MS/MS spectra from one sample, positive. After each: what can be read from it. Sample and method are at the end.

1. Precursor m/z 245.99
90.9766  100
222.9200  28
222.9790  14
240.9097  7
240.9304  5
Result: Reads as inorganic or metal-containing ion. Eluted at 0.6 min.

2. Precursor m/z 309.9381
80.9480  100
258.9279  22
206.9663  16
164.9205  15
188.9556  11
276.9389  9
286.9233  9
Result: Reads as inorganic or metal-containing ion. Eluted at 0.6 min.

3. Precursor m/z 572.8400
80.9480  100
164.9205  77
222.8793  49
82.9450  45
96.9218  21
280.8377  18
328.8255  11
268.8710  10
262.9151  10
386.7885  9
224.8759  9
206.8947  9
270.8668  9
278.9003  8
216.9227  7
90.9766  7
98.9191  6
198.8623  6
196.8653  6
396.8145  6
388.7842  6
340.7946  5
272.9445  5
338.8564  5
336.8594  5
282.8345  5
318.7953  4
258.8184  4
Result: Reads as inorganic or metal-containing ion. Eluted at 0.6 min.

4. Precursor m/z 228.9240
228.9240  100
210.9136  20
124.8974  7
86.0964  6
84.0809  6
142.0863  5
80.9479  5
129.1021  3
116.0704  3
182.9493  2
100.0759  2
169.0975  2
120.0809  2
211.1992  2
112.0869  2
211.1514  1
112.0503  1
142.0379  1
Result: Reads as inorganic or metal-containing ion. This scan alone may not settle the call. Eluted at 0.6 min.

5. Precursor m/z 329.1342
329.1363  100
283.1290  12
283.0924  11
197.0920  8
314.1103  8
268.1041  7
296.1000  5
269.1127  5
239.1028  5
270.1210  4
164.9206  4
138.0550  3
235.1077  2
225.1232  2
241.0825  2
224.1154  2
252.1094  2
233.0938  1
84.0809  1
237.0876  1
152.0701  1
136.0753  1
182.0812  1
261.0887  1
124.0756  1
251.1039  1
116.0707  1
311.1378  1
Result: Small ions: 138.0550 C7H8NO2+, 124.0756 C7H10NO+, 84.0809 C5H10N+. No formula scored well. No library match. Eluted at 0.7 min.

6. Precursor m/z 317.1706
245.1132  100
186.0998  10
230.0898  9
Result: No formula scored well. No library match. Eluted at 0.7 min.

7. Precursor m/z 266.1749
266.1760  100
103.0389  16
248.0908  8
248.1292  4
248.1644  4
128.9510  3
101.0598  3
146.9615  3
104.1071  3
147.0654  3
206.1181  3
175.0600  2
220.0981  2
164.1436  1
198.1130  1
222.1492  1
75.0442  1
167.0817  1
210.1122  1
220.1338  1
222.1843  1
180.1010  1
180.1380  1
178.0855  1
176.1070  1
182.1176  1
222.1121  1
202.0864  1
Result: Small ions: 104.1071 C5H14NO+, 103.0389 C4H7O3+, 101.0598 C5H9O2+. No formula scored well. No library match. Eluted at 0.7 min.

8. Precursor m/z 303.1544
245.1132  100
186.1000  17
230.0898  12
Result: No formula scored well. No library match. Eluted at 1.0 min.

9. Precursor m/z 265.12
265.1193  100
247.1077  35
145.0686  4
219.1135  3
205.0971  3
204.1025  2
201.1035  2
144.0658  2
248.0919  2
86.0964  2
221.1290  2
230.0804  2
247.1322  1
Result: Small ions: 144.0658 C6H10NO3+, 86.0964 C5H12N+. No formula scored well. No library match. Eluted at 1.2 min.

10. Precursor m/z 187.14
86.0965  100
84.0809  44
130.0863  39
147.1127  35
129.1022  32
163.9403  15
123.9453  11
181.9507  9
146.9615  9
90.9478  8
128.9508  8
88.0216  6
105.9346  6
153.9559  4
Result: No formula scored well. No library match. Eluted at 1.5 min.

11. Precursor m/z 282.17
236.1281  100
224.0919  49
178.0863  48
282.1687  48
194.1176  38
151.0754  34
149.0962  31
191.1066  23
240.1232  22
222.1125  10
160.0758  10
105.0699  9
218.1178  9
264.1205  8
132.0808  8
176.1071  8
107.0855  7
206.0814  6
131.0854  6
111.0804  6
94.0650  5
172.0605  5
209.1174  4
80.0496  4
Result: Small ions: 149.0962 C10H13O+, 132.0808 C9H10N+, 105.0699 C8H9+. No formula scored well. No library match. Eluted at 2.0 min.

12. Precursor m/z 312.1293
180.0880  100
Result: No formula scored well. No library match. Eluted at 2.0 min.

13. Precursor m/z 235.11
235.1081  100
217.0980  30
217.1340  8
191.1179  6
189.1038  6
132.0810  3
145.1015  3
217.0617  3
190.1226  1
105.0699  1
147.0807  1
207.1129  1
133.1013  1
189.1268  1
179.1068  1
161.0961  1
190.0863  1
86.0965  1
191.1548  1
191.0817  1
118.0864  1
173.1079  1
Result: No formula scored well. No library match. Eluted at 2.1 min.

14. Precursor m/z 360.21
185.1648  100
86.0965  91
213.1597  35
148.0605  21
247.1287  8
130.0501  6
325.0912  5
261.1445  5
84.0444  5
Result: Small ions: 148.0605 C5H10NO4+, 130.0501 C5H8NO3+, 86.0965 C5H12N+. No formula scored well. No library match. Eluted at 2.2 min.

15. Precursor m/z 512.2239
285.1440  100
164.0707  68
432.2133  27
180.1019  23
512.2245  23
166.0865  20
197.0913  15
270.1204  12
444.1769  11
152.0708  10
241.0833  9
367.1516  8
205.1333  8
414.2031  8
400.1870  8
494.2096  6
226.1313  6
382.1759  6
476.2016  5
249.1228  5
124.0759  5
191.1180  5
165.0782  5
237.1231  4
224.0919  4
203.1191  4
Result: Small ions: 166.0865 C9H12NO2+, 152.0708 C8H10NO2+. No formula scored well. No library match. Eluted at 2.2 min.

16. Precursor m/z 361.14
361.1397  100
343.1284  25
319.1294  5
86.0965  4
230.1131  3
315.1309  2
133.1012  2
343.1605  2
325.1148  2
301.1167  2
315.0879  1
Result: Small ions: 86.0965 C5H12N+. No formula scored well. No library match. Eluted at 2.5 min.

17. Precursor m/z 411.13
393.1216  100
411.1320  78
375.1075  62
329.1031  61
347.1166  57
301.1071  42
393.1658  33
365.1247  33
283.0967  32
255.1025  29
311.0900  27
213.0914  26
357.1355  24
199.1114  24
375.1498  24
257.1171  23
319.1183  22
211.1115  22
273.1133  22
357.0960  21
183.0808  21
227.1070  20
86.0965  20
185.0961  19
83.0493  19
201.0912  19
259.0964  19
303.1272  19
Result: Small ions: 86.0965 C5H12N+, 83.0493 C5H7O+. No formula scored well. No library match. Eluted at 2.7 min.

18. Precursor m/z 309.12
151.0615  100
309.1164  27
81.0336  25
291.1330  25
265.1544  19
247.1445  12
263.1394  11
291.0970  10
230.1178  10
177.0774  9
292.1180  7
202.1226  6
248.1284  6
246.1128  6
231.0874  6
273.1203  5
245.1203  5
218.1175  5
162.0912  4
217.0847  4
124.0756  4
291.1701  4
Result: Small ions: 151.0615 C6H7N4O+, 81.0336 C5H5O+. No formula scored well. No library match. Eluted at 3.0 min.

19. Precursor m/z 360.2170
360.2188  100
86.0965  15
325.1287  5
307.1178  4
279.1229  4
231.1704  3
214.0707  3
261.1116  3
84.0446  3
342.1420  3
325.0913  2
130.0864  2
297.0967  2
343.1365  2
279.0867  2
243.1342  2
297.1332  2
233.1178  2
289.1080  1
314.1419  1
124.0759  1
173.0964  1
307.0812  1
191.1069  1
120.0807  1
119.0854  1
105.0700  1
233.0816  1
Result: Small ions: 130.0864 C6H12NO2+, 86.0965 C5H12N+, 84.0446 C4H6NO+. No formula scored well. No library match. Eluted at 3.6 min.

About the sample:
Source given for the study: environmental samples
Acquired on: Q Exactive
Latitude and longitude as deposited: 34.85 N, 121.41 W
Method: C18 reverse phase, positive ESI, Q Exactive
Material: seawater dissolved organic matter
Extract: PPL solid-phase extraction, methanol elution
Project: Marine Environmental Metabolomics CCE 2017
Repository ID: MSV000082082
